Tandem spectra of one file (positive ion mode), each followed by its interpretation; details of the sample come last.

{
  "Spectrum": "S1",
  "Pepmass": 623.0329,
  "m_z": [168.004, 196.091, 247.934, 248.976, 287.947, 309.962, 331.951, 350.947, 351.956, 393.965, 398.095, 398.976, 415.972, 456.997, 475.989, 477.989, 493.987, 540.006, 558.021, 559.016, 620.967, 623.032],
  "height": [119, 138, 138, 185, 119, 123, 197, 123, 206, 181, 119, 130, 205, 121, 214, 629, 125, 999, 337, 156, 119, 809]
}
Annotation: Precursor loses CH2O2 + H2O to 559.016, C5H7NO3 to 493.987. Retention 1.1 min.

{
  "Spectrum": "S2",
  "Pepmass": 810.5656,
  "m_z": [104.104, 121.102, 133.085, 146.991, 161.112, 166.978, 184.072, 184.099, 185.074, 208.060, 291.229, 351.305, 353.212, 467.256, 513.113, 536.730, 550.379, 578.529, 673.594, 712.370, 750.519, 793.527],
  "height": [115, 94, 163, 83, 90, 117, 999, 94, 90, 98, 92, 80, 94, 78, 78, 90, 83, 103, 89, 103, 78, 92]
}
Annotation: Ion formula probably C45H81NO9P+. Likely class: Glycerophospholipids. Retention 7.2 min.
Peaks: 467.256 = C25H40O6P+; 208.060 = C10H10NO4+; 184.072 = C5H15NO4P+; 121.102 = C9H13+

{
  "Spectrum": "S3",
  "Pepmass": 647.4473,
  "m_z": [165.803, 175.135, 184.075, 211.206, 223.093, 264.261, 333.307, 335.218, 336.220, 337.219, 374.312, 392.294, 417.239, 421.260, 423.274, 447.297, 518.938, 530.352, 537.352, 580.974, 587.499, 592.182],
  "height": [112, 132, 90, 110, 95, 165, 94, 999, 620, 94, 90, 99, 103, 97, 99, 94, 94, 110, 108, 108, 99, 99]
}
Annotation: Ion formula probably C36H64NaO8+. This scan alone may not settle the call. Some main peaks are unassigned, so the spectrum may be mixed. Retention 8.7 min.

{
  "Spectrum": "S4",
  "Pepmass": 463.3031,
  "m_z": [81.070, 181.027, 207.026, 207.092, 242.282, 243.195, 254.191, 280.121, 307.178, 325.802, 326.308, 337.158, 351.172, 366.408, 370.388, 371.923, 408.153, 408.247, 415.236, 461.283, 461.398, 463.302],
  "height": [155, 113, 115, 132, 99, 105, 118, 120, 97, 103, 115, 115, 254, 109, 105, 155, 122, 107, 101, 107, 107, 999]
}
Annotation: By mass alone: 81.070 C6H9+. Retention 9.5 min.

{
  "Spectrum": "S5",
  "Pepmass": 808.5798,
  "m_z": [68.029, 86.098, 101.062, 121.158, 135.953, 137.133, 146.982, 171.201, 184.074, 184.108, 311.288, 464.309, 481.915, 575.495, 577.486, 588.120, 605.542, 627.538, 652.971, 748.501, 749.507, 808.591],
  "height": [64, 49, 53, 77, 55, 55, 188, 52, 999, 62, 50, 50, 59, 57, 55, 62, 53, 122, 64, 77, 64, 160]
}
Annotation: A weak lead: PC 38:5, C46H82NO8P, [M+H]+. Retention 9.5 min.
Peaks: 808.591 = C46H83NO8P+ (precursor); 749.507 = C43H74O8P+ (C3H9N lost); 627.538 = C41H71O4+; 184.074 = C5H15NO4P+; 137.133 = C10H17+; 86.098 = C5H12N+

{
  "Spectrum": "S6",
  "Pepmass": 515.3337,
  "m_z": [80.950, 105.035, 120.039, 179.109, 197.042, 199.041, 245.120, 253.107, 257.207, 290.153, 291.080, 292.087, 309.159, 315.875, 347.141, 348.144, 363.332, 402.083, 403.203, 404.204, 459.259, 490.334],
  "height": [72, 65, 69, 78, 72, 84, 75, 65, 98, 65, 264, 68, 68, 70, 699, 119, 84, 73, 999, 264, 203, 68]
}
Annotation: C31H48O4P+; most likely C31H47O4P as [M+H]+. No structure assigned. This scan alone may not settle the call. Retention 9.5 min.
Ranked candidates for C31H47O4P [M+H]+: 0.05 CC(=O)CP(=O)(Oc1ccc(C(C)(C)C)cc1C(C)(C)C)Oc1ccc(C(C)(C)C)cc1C(C)(C)C (in silico); 0.05 CC(C)(C)c1cc2c(c(C(C)(C)C)c1)OP(=O)(O)Oc1c(cc(C(C)(C)C)cc1C(C)(C)C)CCC2; 0.90 something else
Peaks: 403.203 = C23H32O4P+; 347.141 = C19H24O4P+; 309.159 = C17H26O3P+; 291.080 = C15H16O4P+; 105.035 = C7H5O+

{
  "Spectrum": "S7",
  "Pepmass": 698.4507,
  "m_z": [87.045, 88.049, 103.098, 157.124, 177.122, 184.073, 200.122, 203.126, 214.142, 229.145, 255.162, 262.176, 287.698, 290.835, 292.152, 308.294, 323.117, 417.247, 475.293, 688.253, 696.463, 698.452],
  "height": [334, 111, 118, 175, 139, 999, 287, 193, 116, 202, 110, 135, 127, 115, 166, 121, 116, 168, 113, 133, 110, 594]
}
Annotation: By mass alone: 103.098 C3H11N4+, 87.045 C4H7O2+. Retention 9.8 min.

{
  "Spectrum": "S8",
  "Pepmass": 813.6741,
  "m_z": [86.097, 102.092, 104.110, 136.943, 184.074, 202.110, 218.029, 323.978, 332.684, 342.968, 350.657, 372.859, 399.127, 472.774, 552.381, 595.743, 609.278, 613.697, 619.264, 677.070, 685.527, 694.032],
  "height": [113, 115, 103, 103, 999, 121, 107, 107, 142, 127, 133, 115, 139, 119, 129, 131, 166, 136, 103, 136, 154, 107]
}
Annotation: By mass alone: 86.097 C5H12N+. Retention 13.5 min.

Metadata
Source given for the study: Homo sapiens
MS platform: maXis
Preparation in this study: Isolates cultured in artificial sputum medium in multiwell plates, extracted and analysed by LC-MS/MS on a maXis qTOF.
Medium: artificial sputum medium
Material: culture
Data set: CF Strains ASM Media
Tags: Cystic Fibrosis, isolates, pathogen
